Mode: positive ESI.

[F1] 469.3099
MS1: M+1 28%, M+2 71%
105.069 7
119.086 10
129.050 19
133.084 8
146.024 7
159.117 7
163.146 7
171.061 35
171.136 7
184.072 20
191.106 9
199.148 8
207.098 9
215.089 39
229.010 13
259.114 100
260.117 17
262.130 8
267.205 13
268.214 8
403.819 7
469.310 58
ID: By mass alone: 163.146 C12H19+, 105.069 C8H9+. Retention 7.5 min. Collision energy 35.

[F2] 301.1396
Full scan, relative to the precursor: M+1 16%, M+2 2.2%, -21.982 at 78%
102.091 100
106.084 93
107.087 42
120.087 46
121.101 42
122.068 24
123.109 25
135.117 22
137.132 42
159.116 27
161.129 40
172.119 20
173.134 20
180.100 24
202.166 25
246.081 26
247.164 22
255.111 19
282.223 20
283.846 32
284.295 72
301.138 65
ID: Tentative composition C16H22NaO4+. A better scan would help confirm this. Some main peaks are unassigned, so the spectrum may be mixed. Retention 7.6 min. Collision energy 22.

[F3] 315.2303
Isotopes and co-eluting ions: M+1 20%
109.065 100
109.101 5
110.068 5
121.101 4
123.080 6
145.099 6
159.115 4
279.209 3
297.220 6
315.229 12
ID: Tentatively progesterone, CC(=O)C1CCC2C3CCC4=CC(=O)CCC4(C)C3CCC12C (C21H30O2, [M+H]+). Class: Steroids and steroid derivatives. Estimated probability 0.59. Retention 7.7 min. Collision energy 23.
Peak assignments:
- 315.229 C21H31O2+ precursor
- 297.220 C21H29O+
- 123.080 C8H11O+
- 121.101 C9H13+
- 109.101 C8H13+
- 109.065 C7H9O+
Ranked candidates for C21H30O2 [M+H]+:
- 59% progesterone, CC(=O)C1CCC2C3CCC4=CC(=O)CCC4(C)C3CCC12C
- 8% C=C1CCC(O)CC1=CC=C1CCCC2(C)C(C(C)=O)CCC12
- 7% CC(=O)C1CCC2C1CCC1(C)C2CCC2=CC(=O)CCC21C
- 4% CC(C)C12CCC3C(CCC4=CC(=O)CCC43C)C1CCC2=O
- 22% not listed

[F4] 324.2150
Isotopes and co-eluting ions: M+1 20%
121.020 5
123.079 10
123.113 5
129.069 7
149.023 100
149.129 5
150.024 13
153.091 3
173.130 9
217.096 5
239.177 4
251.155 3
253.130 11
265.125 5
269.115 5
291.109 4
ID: Tentative composition C18H30NO4+. Class: Benzene and substituted derivatives. Estimated probability 0.87. Retention 7.7 min. Collision energy 23.
Peak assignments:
- 253.130 C13H19NO4+•
- 149.023 C8H5O3+
- 129.069 C10H9+
- 123.079 C8H11O+

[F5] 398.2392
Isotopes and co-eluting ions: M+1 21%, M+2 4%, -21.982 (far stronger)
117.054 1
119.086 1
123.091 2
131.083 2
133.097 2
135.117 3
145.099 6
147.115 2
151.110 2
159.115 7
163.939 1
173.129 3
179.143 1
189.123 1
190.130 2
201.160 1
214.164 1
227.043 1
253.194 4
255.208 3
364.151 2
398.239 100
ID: Tentative composition C21H33N3NaO3+. Another ion of the same compound would help confirm this. Estimated probability 0.73. Retention 7.6 min. Collision energy 29.4.
Peak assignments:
- 398.239 C21H33N3NaO3+ precursor
- 255.208 C19H27+
- 253.194 C19H25+
- 190.130 C9H17N3Na+
- 179.143 C12H19O+
- 159.115 C12H15+
- 151.110 C10H15O+
- 147.115 C11H15+
- 145.099 C11H13+
- 123.091 C7H11N2+
- 117.054 C5H9O3+

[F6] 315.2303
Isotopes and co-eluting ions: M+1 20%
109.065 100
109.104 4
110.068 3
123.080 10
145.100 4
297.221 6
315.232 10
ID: Tentatively progesterone, CC(=O)C1CCC2C3CCC4=CC(=O)CCC4(C)C3CCC12C (C21H30O2, [M+H]+). Class: Steroids and steroid derivatives. Estimated probability 0.59. Retention 7.6 min. Collision energy 23.
Peak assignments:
- 315.232 C21H31O2+ precursor
- 123.080 C8H11O+
- 109.065 C7H9O+
Ranked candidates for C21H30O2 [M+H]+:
- 59% progesterone, CC(=O)C1CCC2C3CCC4=CC(=O)CCC4(C)C3CCC12C
- 8% C=C1CCC(O)CC1=CC=C1CCCC2(C)C(C(C)=O)CCC12
- 7% CC(=O)C1CCC2C1CCC1(C)C2CCC2=CC(=O)CCC21C
- 4% CC(C)C12CCC3C(CCC4=CC(=O)CCC43C)C1CCC2=O
- 22% not listed

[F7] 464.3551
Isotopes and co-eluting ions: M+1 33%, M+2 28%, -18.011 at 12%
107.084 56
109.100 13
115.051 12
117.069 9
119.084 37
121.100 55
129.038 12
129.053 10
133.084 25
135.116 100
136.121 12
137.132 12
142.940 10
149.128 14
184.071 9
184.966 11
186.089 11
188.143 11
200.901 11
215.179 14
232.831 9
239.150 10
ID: By mass alone: 137.132 C10H17+, 135.116 C10H15+, 121.100 C9H13+, 117.069 C9H9+, 109.100 C8H13+, 107.084 C8H11+. Formula candidates: C24H50NO7+ (48% of fragment height). Retention 7.6 min. Collision energy 35.

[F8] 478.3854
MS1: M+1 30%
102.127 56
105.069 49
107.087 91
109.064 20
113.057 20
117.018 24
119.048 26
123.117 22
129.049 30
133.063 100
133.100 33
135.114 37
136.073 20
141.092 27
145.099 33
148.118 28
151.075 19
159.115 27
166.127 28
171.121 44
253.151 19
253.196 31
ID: Tentative composition C29H52NO4+. A better scan would help confirm this. Retention 7.6 min. Collision energy 36.

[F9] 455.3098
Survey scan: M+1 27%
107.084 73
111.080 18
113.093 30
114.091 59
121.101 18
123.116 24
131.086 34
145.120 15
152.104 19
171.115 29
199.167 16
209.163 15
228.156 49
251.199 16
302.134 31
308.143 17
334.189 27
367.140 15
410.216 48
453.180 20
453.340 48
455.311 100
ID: Possibly a dimer of the ion at 228.156. By mass alone: 171.115 C13H15+, 123.116 C9H15+, 121.101 C9H13+, 114.091 C6H12NO+, 111.080 C7H11O+. Retention 7.6 min. Collision energy 34.

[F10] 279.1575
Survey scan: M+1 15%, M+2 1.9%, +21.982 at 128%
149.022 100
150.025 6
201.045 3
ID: Ion C16H23O4+, likely [M+H]+ of C16H22O4; structure open. Class: Benzene and substituted derivatives. Estimated probability 0.83. Retention 7.6 min. Collision energy 20.
Peak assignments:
- 149.022 C8H5O3+
Ranked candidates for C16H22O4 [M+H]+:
- 30% Dibutyl phthalate, CCCCOC(=O)c1ccccc1C(=O)OCCCC
- 5% Diisobutyl phthalate, CC(C)COC(=O)c1ccccc1C(=O)OCC(C)C
- 65% not listed

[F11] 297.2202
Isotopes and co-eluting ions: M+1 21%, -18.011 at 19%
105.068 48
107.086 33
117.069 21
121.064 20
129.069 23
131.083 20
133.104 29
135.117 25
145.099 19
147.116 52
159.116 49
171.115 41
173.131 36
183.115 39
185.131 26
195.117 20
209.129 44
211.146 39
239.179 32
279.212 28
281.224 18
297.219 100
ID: Tentative composition C21H29O+. Estimated probability 0.85. Retention 7.7 min. Collision energy 21.
Peak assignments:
- 297.219 C21H29O+ precursor
- 239.179 C18H23+
- 185.131 C14H17+
- 173.131 C13H17+
- 171.115 C13H15+
- 159.116 C12H15+
- 147.116 C11H15+
- 135.117 C10H15+
- 129.069 C10H9+
- 121.064 C8H9O+
- 117.069 C9H9+
- 107.086 C8H11+
Ranked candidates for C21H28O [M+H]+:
- 14% CC(=O)C1CCC2C3=CC=C4C=CCCC4(C)C3CCC12C
- 7% CC(=O)C1CCC2C3C=CC4=CC=CCC4(C)C3CCC12C
- 7% CC(=O)C1CCC2C3=CC=C4CCCCC4(C)C3=CCC12C
- 72% not listed

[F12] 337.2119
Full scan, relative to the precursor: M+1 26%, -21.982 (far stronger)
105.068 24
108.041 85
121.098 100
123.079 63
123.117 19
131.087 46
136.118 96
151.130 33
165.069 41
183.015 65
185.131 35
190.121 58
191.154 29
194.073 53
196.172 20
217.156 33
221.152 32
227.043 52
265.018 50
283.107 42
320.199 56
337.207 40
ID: Composition C21H30NaO2+; not identified further. Another ion of the same compound would help confirm this. Some main peaks are unassigned, so the spectrum may be mixed. Retention 7.5 min. Collision energy 25.

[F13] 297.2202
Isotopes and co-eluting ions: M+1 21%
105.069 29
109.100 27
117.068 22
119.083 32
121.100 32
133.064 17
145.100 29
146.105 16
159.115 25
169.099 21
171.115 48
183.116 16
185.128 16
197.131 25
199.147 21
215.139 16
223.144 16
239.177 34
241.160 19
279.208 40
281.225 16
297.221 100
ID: Tentative composition C21H29O+. Estimated probability 0.81. Retention 7.5 min. Collision energy 21.
Peak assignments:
- 297.221 C21H29O+ precursor
- 279.208 C21H27+
- 199.147 C15H19+
- 197.131 C15H17+
- 183.116 C14H15+
- 171.115 C13H15+
- 145.100 C11H13+
- 133.064 C9H9O+
- 121.100 C9H13+
- 109.100 C8H13+
- 105.069 C8H9+

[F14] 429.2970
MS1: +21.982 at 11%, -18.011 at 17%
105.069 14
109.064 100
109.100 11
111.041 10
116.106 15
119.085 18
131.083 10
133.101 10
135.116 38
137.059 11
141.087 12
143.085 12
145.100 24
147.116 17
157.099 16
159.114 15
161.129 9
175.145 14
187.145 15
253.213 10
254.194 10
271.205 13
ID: Tentative composition C27H41O4+. Estimated probability 0.63. Retention 7.7 min. Collision energy 32.
Peak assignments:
- 271.205 C19H27O+
- 157.099 C12H13+
- 147.116 C11H15+
- 145.100 C11H13+
- 143.085 C11H11+
- 137.059 C8H9O2+
- 135.116 C10H15+
- 133.101 C10H13+
- 119.085 C9H11+
- 109.100 C8H13+
- 109.064 C7H9O+
- 105.069 C8H9+

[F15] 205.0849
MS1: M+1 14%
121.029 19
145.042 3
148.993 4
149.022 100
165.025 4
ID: [M+H-H2O]+ of C12H14O4, probably Monobutyl phthalate, CCCCOC(=O)c1ccccc1C(=O)O. Class: Benzene and substituted derivatives. Estimated probability 0.75. Retention 7.5 min. Collision energy 14.
Peak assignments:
- 149.022 C8H5O3+
Ranked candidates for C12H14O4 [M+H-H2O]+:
- 75% Monobutyl phthalate, CCCCOC(=O)c1ccccc1C(=O)O
- 25% not listed

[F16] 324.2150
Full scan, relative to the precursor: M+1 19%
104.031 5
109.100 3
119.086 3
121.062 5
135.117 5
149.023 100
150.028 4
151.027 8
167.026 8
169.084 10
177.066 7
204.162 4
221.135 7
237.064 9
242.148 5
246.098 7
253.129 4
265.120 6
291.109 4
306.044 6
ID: Tentative composition C18H30NO4+. Class: Benzene and substituted derivatives. Estimated probability 0.87. Retention 7.6 min. Collision energy 23.
Peak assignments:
- 149.023 C8H5O3+
- 135.117 C10H15+

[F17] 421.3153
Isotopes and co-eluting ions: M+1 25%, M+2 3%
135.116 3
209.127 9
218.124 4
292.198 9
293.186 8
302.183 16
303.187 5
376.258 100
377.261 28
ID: Losses from the precursor: C2H7N to 376.258. Formula candidates: C23H41N4O3+ (41% of fragment height). Retention 7.6 min. Collision energy 31.

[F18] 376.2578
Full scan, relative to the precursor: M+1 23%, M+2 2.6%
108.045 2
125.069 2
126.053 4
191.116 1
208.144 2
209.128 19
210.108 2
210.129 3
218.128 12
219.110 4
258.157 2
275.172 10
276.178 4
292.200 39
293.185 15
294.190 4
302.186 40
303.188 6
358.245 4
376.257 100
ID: Tentatively CC(C)(C)C(=O)Nc1cc(NC(=O)C(C)(C)C)cc(NC(=O)C(C)(C)C)c1 (C21H33N3O3, [M+H]+). Estimated probability 0.52. Retention 7.7 min. Collision energy 28.
Peak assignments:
- 376.257 C21H34N3O3+ precursor
- 293.185 C16H25N2O3+
- 292.200 C16H26N3O2+
- 258.157 C15H20N3O+
- 219.110 C12H15N2O2+
- 218.128 C12H16N3O+
- 209.128 C11H17N2O2+
Ranked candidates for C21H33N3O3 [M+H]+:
- 52% CC(C)(C)C(=O)Nc1cc(NC(=O)C(C)(C)C)cc(NC(=O)C(C)(C)C)c1
- 48% not listed

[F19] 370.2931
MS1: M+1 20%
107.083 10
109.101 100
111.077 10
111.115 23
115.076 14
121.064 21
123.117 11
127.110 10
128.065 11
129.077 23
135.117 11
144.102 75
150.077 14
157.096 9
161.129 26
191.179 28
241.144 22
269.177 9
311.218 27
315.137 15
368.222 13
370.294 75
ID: Tentative composition C21H40NO4+. A better scan would help confirm this. Estimated probability 0.82. Retention 7.7 min. Collision energy 27.
Peak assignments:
- 370.294 C21H40NO4+ precursor
- 191.179 C14H23+
- 144.102 C7H14NO2+
- 135.117 C10H15+
- 127.110 C8H15O+
- 121.064 C8H9O+
- 109.101 C8H13+

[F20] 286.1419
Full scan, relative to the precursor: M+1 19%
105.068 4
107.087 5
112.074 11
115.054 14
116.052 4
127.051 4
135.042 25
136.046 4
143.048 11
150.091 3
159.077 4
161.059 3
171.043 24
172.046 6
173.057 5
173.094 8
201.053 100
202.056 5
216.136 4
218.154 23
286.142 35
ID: [M+H]+ of C17H19NO3, probably Piperine, O=C(C=CC=Cc1ccc2c(c1)OCO2)N1CCCCC1. Estimated probability 0.89. Retention 7.6 min. Collision energy 20.
Peak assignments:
- 286.142 C17H20NO3+ precursor
- 216.136 C14H18NO+
- 201.053 C12H9O3+
- 173.094 C12H13O+
- 171.043 C11H7O2+
- 143.048 C10H7O+
- 135.042 C8H7O2+
- 115.054 C9H7+
- 112.074 C6H10NO+
Ranked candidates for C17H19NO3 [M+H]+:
- 89% Piperine, O=C(C=CC=Cc1ccc2c(c1)OCO2)N1CCCCC1
- 11% not listed

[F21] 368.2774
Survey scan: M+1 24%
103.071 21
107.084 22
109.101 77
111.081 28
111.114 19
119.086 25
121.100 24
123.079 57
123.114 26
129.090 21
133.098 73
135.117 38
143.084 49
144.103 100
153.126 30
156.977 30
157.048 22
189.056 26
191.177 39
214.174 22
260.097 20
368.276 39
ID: Tentative composition C21H38NO4+. A better scan would help confirm this. Retention 7.6 min. Collision energy 27.

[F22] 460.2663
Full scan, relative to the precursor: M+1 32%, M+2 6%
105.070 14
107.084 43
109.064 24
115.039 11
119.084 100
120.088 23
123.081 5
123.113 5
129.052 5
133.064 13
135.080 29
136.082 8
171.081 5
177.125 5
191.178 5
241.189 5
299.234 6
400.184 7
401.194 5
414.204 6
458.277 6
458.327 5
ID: Tentative composition C26H38NO6+. Estimated probability 0.87. Retention 7.6 min. Collision energy 34.
Peak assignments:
- 401.194 C23H29O6+
- 299.234 C21H31O+
- 191.178 C14H23+
- 177.125 C12H17O+
- 135.080 C9H11O+
- 133.064 C9H9O+
- 119.084 C9H11+
- 115.039 C5H7O3+
- 109.064 C7H9O+
- 107.084 C8H11+

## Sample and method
Source: Homo sapiens
MS platform: Agilent 6550 QTOF
Method: RPLC positive mode
Material: follicular fluid
Sample: fertility status: Control; sample source: Follicular fluid
Study: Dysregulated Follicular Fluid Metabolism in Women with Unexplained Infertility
